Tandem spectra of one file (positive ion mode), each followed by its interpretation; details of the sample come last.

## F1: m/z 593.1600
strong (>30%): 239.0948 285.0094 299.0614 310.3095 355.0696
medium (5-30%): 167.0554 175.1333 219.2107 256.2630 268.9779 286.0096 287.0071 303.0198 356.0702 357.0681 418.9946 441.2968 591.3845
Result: Likely siloxane background ion. (p = 0.95). Observed at 64.0 min.

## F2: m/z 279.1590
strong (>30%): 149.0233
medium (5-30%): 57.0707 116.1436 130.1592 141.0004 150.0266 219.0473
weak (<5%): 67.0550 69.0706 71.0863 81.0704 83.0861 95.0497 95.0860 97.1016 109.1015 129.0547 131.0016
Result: Small ions: 130.1592 C8H20N+, 116.1436 C7H18N+, 57.0707 C4H9+. No formula scored well. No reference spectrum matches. Observed at 64.0 min.

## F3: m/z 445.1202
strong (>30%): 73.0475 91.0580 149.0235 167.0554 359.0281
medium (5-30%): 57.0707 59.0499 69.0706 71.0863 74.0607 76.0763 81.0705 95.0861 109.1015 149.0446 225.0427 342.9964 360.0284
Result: Small ions: 109.1015 C8H13+, 95.0861 C7H11+, 81.0705 C6H9+, 76.0763 C3H10NO+, 74.0607 C3H8NO+, 71.0863 C5H11+, 69.0706 C5H9+, 59.0499 C3H7O+, 57.0707 C4H9+. No formula scored well. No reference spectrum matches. Observed at 64.0 min.

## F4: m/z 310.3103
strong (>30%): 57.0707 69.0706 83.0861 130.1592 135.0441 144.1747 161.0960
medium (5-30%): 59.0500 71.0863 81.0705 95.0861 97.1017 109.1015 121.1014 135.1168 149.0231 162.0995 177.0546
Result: Small ions: 144.1747 C9H22N+, 130.1592 C8H20N+, 109.1015 C8H13+, 97.1017 C7H13+, 95.0861 C7H11+, 83.0861 C6H11+, 81.0705 C6H9+, 71.0863 C5H11+, 69.0706 C5H9+, 59.0500 C3H7O+, 57.0707 C4H9+. No formula scored well. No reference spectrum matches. Observed at 64.0 min.

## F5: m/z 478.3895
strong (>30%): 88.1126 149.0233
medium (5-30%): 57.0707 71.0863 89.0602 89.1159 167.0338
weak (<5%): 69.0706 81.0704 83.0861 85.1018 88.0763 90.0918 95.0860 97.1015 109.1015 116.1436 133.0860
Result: Small ions: 89.0602 C4H9O2+, 88.1126 C5H14N+, 71.0863 C5H11+, 57.0707 C4H9+. No formula scored well. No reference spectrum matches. Observed at 64.0 min.

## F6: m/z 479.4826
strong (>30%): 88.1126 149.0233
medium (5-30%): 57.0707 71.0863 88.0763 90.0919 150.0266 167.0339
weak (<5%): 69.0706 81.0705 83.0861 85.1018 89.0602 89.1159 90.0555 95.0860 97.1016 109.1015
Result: Small ions: 90.0919 C4H12NO+, 88.1126 C5H14N+, 88.0763 C4H10NO+, 71.0863 C5H11+, 57.0707 C4H9+. No formula scored well. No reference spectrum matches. Observed at 64.0 min.

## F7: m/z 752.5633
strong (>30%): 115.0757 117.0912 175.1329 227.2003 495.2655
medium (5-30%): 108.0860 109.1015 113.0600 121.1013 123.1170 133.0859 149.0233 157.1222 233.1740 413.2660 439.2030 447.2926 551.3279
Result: Likely siloxane background ion. A better scan would help confirm this. (p = 0.93). Observed at 64.0 min.

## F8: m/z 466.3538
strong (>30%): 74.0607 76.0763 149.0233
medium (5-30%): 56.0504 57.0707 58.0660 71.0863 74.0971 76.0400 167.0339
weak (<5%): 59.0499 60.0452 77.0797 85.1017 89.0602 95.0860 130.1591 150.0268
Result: Small ions: 76.0763 C3H10NO+, 76.0400 C2H6NO2+, 74.0971 C4H12N+, 74.0607 C3H8NO+, 71.0863 C5H11+, 58.0660 C3H8N+, 57.0707 C4H9+. No formula scored well. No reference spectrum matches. Observed at 64.1 min.

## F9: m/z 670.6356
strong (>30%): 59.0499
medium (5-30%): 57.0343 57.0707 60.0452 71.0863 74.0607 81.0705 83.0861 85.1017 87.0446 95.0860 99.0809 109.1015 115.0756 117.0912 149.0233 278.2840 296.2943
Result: Small ions: 117.0912 C6H13O2+, 115.0756 C6H11O2+, 109.1015 C8H13+, 99.0809 C6H11O+, 95.0860 C7H11+, 87.0446 C4H7O2+, 85.1017 C6H13+, 83.0861 C6H11+, 81.0705 C6H9+, 74.0607 C3H8NO+, 71.0863 C5H11+, 60.0452 C2H6NO+, 59.0499 C3H7O+, 57.0707 C4H9+, 57.0343 C3H5O+. No formula scored well. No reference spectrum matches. Observed at 64.0 min.

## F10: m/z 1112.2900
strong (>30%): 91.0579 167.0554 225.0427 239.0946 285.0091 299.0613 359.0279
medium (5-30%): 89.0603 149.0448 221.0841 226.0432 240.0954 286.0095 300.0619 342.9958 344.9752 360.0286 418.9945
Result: Likely siloxane background ion. (p = 0.95). Observed at 64.1 min.

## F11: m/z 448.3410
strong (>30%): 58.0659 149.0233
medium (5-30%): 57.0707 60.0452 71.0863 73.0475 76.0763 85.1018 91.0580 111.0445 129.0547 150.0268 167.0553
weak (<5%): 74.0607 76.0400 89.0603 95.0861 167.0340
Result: Small ions: 129.0547 C6H9O3+, 111.0445 C6H7O2+, 85.1018 C6H13+, 76.0763 C3H10NO+, 71.0863 C5H11+, 60.0452 C2H6NO+, 58.0659 C3H8N+, 57.0707 C4H9+. No formula scored well. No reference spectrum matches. Observed at 64.1 min.

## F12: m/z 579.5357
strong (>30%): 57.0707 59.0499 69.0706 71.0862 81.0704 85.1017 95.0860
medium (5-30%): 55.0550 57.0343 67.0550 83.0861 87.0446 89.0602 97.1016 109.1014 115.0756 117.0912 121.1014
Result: Small ions: 121.1014 C9H13+, 117.0912 C6H13O2+, 115.0756 C6H11O2+, 109.1014 C8H13+, 97.1016 C7H13+, 95.0860 C7H11+, 89.0602 C4H9O2+, 87.0446 C4H7O2+, 85.1017 C6H13+, 83.0861 C6H11+, 81.0704 C6H9+, 71.0862 C5H11+, 69.0706 C5H9+, 67.0550 C5H7+, 59.0499 C3H7O+, 57.0707 C4H9+, 57.0343 C3H5O+, 55.0550 C4H7+. No formula scored well. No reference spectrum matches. Observed at 64.0 min.

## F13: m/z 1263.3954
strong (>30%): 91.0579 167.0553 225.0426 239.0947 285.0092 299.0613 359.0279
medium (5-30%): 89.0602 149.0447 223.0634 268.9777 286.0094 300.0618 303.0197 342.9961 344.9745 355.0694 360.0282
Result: Likely siloxane background ion. (p = 0.95). Observed at 64.0 min.

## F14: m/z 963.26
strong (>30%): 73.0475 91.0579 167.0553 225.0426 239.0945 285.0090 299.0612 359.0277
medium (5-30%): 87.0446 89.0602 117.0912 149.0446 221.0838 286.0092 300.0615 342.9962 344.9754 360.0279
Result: Likely siloxane background ion. (p = 0.95). Observed at 64.0 min.

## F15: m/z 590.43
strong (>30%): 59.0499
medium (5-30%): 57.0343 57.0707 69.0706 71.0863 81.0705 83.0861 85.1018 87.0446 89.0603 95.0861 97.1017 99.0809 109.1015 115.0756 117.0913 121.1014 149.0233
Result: Small ions: 121.1014 C9H13+, 117.0913 C6H13O2+, 115.0756 C6H11O2+, 109.1015 C8H13+, 99.0809 C6H11O+, 97.1017 C7H13+, 95.0861 C7H11+, 89.0603 C4H9O2+, 87.0446 C4H7O2+, 85.1018 C6H13+, 83.0861 C6H11+, 81.0705 C6H9+, 71.0863 C5H11+, 69.0706 C5H9+, 59.0499 C3H7O+, 57.0343 C3H5O+. No formula scored well. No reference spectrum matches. Observed at 64.0 min.

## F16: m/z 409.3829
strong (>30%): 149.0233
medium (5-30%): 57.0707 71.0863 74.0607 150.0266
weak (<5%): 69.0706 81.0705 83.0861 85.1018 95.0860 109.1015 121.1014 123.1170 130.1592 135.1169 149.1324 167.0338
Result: Small ions: 74.0607 C3H8NO+, 71.0863 C5H11+, 57.0707 C4H9+. No formula scored well. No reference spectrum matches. Observed at 64.0 min.

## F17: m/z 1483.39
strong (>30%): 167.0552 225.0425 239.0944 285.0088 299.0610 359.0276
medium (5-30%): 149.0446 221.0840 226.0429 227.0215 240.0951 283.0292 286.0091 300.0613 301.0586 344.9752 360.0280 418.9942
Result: Likely siloxane background ion. (p = 0.95). Observed at 64.1 min.

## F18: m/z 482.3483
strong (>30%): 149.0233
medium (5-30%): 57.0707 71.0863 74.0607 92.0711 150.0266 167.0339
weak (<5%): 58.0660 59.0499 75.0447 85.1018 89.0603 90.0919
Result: Small ions: 92.0711 C3H10NO2+, 74.0607 C3H8NO+, 71.0863 C5H11+, 57.0707 C4H9+. No formula scored well. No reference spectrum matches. Observed at 64.1 min.

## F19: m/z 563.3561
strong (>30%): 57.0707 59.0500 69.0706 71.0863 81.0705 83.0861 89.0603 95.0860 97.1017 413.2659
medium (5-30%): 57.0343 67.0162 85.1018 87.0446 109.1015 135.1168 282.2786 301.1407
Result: Small ions: 135.1168 C10H15+, 109.1015 C8H13+, 97.1017 C7H13+, 95.0860 C7H11+, 89.0603 C4H9O2+, 87.0446 C4H7O2+, 85.1018 C6H13+, 83.0861 C6H11+, 81.0705 C6H9+, 71.0863 C5H11+, 69.0706 C5H9+, 59.0500 C3H7O+, 57.0707 C4H9+, 57.0343 C3H5O+. Possible markers: 89.0603 (polyethylene glycol unit). No formula scored well. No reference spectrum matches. Observed at 64.0 min.

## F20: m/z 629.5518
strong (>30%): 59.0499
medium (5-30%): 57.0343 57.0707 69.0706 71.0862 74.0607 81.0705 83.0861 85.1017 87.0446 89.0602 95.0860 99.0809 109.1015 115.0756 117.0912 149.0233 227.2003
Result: Small ions: 117.0912 C6H13O2+, 115.0756 C6H11O2+, 109.1015 C8H13+, 99.0809 C6H11O+, 95.0860 C7H11+, 89.0602 C4H9O2+, 87.0446 C4H7O2+, 85.1017 C6H13+, 83.0861 C6H11+, 81.0705 C6H9+, 74.0607 C3H8NO+, 71.0862 C5H11+, 69.0706 C5H9+, 59.0499 C3H7O+, 57.0707 C4H9+, 57.0343 C3H5O+. No formula scored well. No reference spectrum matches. Observed at 64.0 min.

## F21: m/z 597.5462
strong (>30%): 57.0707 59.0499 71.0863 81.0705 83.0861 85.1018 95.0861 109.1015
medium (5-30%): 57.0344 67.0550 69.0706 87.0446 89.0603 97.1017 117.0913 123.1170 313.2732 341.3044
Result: Small ions: 123.1170 C9H15+, 117.0913 C6H13O2+, 109.1015 C8H13+, 97.1017 C7H13+, 95.0861 C7H11+, 89.0603 C4H9O2+, 87.0446 C4H7O2+, 85.1018 C6H13+, 83.0861 C6H11+, 81.0705 C6H9+, 71.0863 C5H11+, 69.0706 C5H9+, 67.0550 C5H7+, 59.0499 C3H7O+, 57.0707 C4H9+. Possible markers: 89.0603 (polyethylene glycol unit). No formula scored well. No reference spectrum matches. Observed at 64.0 min.

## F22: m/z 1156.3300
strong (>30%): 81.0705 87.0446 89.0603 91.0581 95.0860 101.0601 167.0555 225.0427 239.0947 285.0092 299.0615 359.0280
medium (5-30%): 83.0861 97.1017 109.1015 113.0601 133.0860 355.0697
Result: Likely siloxane background ion. (p = 0.95). Observed at 63.9 min.

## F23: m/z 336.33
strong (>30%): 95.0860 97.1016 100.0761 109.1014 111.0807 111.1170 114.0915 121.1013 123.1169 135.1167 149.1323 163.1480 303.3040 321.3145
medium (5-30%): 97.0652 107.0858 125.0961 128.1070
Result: Small ions: 123.1169 C9H15+, 121.1013 C9H13+, 114.0915 C6H12NO+, 111.1170 C8H15+, 111.0807 C7H11O+, 109.1014 C8H13+, 107.0858 C8H11+, 100.0761 C5H10NO+, 97.1016 C7H13+, 97.0652 C6H9O+, 95.0860 C7H11+. No formula scored well. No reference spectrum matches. Observed at 64.0 min.

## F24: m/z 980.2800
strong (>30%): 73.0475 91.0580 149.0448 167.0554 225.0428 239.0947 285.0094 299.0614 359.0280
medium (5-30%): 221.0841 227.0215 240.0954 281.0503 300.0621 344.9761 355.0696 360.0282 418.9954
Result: Likely siloxane background ion. (p = 0.95). Observed at 64.0 min.

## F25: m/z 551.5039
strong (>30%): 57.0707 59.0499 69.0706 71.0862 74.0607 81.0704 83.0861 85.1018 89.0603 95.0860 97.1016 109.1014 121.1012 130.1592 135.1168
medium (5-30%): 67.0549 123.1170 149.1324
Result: Small ions: 135.1168 C10H15+, 130.1592 C8H20N+, 123.1170 C9H15+, 121.1012 C9H13+, 109.1014 C8H13+, 97.1016 C7H13+, 95.0860 C7H11+, 89.0603 C4H9O2+, 85.1018 C6H13+, 83.0861 C6H11+, 81.0704 C6H9+, 74.0607 C3H8NO+, 71.0862 C5H11+, 69.0706 C5H9+, 67.0549 C5H7+, 59.0499 C3H7O+, 57.0707 C4H9+. Possible markers: 89.0603 (polyethylene glycol unit). No formula scored well. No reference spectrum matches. Observed at 64.0 min.

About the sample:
Species: Theonella swinhoei
Acquired on: Q Exactive
Preparation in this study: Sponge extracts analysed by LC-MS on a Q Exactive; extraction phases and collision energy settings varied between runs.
Study design: Extracts of Theonella swinhoei (white chemotype) sponges from Israel and Japan were analysed by LC-MS to study production of theonellamide peptides. Runs cover whole sponge, separated cell fractions and different extraction or acquisition settings.
Title: Theonella swinhoei (white chemotype)
